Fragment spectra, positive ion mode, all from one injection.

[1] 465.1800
206.1007 39
205.0974 292 C11H13N2O2+
189.0743 128
188.0709 999 C11H10NO2+
159.0916 24
146.0602 158 C9H8NO+
144.0809 31
70.0654 27
Best ion formula, uncertain: C21H29N4O6S+. RT = 1.1 min.
Structure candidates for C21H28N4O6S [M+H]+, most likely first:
CSCCC(NC(=O)C(N)CCC(=O)O)C(=O)NC(Cc1c[nH]c2ccccc12)C(=O)O 0.15
CSCCC(N)C(=O)NC(CCC(=O)O)C(=O)NC(Cc1c[nH]c2ccccc12)C(=O)O 0.10
something else 0.75

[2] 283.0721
283.0724 418 C10H16N2NaO4S+ precursor
266.1393 84
248.1287 44
239.1485 55
238.1439 495
236.9842 39
220.1327 32
208.9904 116
192.1391 86
169.8857 30
169.0734 54
167.1068 999
158.1176 831 C8H16NO2+
156.0775 62
152.0319 138 C5H7NNaO3+
149.0964 37
136.0764 35
130.1230 34
126.0353 32
125.0600 31
124.0762 33
112.1122 255 C7H14N+
111.0442 694 C6H7O2+
110.0717 73
107.0495 32
104.0530 27
102.0550 68 C4H8NO2+
91.8905 33
91.8880 30
89.0598 51 C4H9O2+
86.0965 151 C5H12N+
84.0810 64 C5H10N+
83.0494 29
72.0811 38
70.0655 47 C4H8N+
56.0501 76 C3H6N+
C10H16N2NaO4S+; most likely C10H16N2O4S as [M+Na]+. No structure assigned. Likely class: Carboxylic acids and derivatives. This ion alone may not settle the call. RT = 1.1 min

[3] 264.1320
264.1318 999 C11H19N3NaO3+ precursor
244.1655 48
214.0912 23
213.0869 48
188.0710 35
168.0850 55
167.0817 116 C8H11N2O2+
157.1334 103 C8H17N2O+
152.0541 105
150.0582 21
147.1129 19 C6H15N2O2+
146.0602 17 C9H8NO+
140.0708 33 C7H10NO2+
135.0277 29
130.0866 33 C6H12NO2+
130.0503 24 C5H8NO3+
129.1023 33 C6H13N2O+
127.0394 29 C6H7O3+
122.0603 20 C7H8NO+
120.0814 15 C8H10N+
110.0714 42 C5H8N3+
106.0486 49
104.0531 24
102.9922 16
101.8564 14
86.0965 234 C5H12N+
86.0488 14
85.9441 12
85.0477 33
84.0808 60 C5H10N+
84.0444 202 C4H6NO+
83.0168 12
77.1007 12
72.0809 34 C4H10N+
70.0654 169 C4H8N+
56.0499 68 C3H6N+
C11H19N3NaO3+; most likely C11H19N3O3 as [M+Na]+. No structure assigned. This ion alone may not settle the call. RT = 1.1 min

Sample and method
Organism or sample type: Lactobacillus plantarum
MS platform: Q Exactive
Preparation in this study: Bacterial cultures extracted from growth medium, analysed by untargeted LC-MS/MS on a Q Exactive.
Material: bacterial culture
Time: 72 h
Treatment: no bile acids (control)
Strain: G000203855 | Lactiplantibacillus plantarum ATCC BAA 793
Title: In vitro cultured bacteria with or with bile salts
